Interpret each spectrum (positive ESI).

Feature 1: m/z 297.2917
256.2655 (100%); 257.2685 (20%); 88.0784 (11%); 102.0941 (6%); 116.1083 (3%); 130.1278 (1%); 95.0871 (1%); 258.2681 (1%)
Best ion formula, uncertain: C18H37N2O+. tR 211 s.
Peak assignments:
  256.2655 = C16H34NO+

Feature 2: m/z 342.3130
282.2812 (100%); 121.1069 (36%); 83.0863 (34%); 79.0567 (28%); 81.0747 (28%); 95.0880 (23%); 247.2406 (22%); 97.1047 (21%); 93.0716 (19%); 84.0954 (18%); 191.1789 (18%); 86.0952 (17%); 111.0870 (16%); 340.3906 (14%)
Small ions: 86.0952 C5H12N+, 83.0863 C6H11+. Commonly read as 86.0952 (leucine or isoleucine immonium), though other structures fit. tR 217 s.

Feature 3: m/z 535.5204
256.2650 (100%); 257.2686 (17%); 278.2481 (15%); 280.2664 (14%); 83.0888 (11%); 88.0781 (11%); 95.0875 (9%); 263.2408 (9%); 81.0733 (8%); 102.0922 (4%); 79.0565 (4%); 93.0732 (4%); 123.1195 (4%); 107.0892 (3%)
Formula candidates: C34H67N2O2+ (35% of fragment height). tR 211 s.

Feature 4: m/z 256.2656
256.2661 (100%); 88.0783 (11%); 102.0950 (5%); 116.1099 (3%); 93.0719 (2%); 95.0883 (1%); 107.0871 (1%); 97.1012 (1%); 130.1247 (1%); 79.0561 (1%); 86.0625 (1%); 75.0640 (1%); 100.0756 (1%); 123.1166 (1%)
Best ion formula, uncertain: C16H34NO+. This scan alone may not settle the call. tR 208 s.

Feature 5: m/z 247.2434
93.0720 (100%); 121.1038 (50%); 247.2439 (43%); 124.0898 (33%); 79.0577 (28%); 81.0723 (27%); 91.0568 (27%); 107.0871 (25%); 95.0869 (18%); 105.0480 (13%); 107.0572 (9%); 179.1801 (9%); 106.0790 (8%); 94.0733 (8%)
Small ions: 107.0871 C8H11+, 95.0869 C7H11+. tR 223 s.

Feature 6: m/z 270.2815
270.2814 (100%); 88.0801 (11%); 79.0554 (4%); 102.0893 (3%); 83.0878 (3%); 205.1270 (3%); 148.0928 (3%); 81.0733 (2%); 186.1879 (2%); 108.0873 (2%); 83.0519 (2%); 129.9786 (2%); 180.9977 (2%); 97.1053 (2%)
No annotation. tR 226 s.

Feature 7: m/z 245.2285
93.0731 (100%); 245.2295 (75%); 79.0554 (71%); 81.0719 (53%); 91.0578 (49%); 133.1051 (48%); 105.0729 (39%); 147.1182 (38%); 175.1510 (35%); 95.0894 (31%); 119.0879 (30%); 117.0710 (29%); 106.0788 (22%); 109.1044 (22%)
Small ions: 147.1182 C11H15+, 117.0710 C9H9+, 79.0554 C6H7+. tR 206 s.

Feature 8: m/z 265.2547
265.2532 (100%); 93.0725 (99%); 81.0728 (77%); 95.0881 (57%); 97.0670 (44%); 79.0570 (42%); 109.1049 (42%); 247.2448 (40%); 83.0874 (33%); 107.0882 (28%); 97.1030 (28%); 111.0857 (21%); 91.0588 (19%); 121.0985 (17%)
Ion formula C18H33O+; adduct and structure open. Some main peaks are unassigned, so the spectrum may be mixed. tR 222 s.

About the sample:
Instrument: maXis
Run type: pooled QC
Project: Molecular changes associated with cutaneous leishmaniasis
